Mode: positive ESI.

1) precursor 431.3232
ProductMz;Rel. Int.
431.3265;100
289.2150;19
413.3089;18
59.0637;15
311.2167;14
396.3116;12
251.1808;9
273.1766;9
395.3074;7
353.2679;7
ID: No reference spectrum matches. Formula: undetermined. tR 1.4 min.

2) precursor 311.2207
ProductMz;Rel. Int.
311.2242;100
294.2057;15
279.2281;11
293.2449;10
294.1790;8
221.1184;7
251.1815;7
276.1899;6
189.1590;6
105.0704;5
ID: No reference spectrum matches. Formula: undetermined. By mass alone: 105.0704 C8H9+. tR 1.5 min.

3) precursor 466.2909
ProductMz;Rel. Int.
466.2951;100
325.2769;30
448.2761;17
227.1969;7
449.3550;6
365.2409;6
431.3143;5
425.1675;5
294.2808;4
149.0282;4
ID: Best ion formula, uncertain: C22H45NO7P+. tR 1.5 min.

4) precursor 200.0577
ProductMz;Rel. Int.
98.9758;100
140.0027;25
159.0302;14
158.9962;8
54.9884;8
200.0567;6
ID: Reads as calcium adduct ion (CaC7H14NO3+). tR 1.6 min.

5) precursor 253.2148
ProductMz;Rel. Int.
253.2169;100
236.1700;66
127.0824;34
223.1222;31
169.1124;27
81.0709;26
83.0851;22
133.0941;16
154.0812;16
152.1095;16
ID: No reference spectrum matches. Formula: undetermined. By mass alone: 83.0851 C6H11+. tR 1.6 min.

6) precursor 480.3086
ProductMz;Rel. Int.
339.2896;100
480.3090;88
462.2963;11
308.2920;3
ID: Main product ions: 462.2963 C23H45NO6P+, 339.2896 C21H39O3+. Likely the lipid LPE 18:1 (C23H46NO7P, [M+H]+). tR 1.7 min.

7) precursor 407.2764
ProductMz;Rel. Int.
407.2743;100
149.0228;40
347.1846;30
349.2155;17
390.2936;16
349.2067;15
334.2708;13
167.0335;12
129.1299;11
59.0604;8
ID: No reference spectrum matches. Formula: undetermined. By mass alone: 59.0604 C2H7N2+. tR 1.7 min.

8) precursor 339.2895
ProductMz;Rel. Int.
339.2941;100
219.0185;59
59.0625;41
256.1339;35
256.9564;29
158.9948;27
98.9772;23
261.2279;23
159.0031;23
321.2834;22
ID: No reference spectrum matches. Formula: undetermined. tR 1.9 min.

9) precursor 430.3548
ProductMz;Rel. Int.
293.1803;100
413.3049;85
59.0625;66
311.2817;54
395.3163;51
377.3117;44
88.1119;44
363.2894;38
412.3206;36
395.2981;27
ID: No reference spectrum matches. Formula: undetermined. Losses from the precursor: H2O + NH3 to 395.3163. By mass alone: 88.1119 C5H14N+. tR 1.9 min.

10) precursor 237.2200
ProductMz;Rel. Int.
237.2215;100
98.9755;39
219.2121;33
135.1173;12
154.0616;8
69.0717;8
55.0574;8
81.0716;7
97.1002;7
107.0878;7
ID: Main product ions: 135.1173 C10H15+, 97.1002 C7H13+. Best ion formula, uncertain: C16H29O+. May be an in-source fragment. tR 1.9 min.

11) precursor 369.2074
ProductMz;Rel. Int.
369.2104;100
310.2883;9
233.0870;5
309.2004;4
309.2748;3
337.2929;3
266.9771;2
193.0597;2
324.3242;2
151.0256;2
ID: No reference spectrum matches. Formula: undetermined. tR 2.1 min.

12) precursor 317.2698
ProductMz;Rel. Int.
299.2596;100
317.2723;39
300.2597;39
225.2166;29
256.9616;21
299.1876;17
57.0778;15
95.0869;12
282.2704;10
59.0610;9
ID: Best ion formula, uncertain: C18H37O4+. tR 2.2 min.

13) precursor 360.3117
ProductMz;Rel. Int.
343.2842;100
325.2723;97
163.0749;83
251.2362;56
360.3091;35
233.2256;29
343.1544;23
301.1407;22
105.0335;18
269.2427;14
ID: Peaks explained: 343.2842 C20H39O4+, 325.2723 C20H37O3+. Ion C20H42NO4+, likely [M+NH4]+ of C20H38O4; structure open. tR 2.3 min.

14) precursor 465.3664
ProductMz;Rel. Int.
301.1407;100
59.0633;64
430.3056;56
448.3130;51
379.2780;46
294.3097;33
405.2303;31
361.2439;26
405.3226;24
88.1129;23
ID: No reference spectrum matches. Formula: undetermined. By mass alone: 88.1129 C5H14N+. tR 2.9 min.

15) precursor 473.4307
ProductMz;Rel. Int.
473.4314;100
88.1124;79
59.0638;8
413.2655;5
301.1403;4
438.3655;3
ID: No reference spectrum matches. Ranked ion formulas (unconfirmed): C27H57N2O4+, score 0.30. By mass alone: 88.1124 C5H14N+. tR 3.0 min.

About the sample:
Organism: Mus musculus
Material: macrophages
Treatment: adipocyte conditioned medium, BSA
Genotype: wild type
Method: QTOF positive mode
Study: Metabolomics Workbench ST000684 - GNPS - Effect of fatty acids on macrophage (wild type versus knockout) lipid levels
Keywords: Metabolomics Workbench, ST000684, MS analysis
